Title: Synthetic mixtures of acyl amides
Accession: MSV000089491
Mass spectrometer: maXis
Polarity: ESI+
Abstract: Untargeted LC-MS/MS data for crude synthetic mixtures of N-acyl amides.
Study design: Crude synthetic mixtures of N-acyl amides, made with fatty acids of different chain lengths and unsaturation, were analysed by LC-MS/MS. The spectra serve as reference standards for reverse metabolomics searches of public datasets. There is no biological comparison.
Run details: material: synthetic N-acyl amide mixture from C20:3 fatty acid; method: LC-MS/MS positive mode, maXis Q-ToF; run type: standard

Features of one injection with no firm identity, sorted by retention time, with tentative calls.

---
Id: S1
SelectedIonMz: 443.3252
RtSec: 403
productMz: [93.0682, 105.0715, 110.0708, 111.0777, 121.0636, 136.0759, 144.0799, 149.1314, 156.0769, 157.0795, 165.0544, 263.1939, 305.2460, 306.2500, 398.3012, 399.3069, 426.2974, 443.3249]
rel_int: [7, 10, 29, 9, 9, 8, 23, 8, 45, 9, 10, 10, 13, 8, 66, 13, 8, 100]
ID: Tentative composition C25H44N2NaO3+.

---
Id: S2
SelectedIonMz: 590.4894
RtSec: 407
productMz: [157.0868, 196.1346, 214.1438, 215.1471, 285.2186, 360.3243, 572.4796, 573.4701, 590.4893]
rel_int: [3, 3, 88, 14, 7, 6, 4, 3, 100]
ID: Ranked ion formulas (unconfirmed): C35H64N3O4+ (score 0.51, explains 60%). The first would be C35H63N3O4 as [M+H]+. Assuming C35H64N3O4+: fragment formulas: 572.4796 C35H62N3O3+, 285.2186 C15H29N2O3+, 214.1438 C11H20NO3+.

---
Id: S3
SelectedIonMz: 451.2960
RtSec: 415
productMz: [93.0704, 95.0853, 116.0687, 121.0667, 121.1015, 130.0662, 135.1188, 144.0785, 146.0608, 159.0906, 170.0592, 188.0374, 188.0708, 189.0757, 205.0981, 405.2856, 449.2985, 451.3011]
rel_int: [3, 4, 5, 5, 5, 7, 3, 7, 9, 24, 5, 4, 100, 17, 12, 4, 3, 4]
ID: Ion C28H39N2O3+, likely [M+H]+ of C28H38N2O3; structure open. Confidence 0.78.
Annotated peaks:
  205.0981 C11H13N2O2+
  188.0708 C11H10NO2+
  146.0608 C9H8NO+
  130.0662 C9H8N+
  121.1015 C9H13+
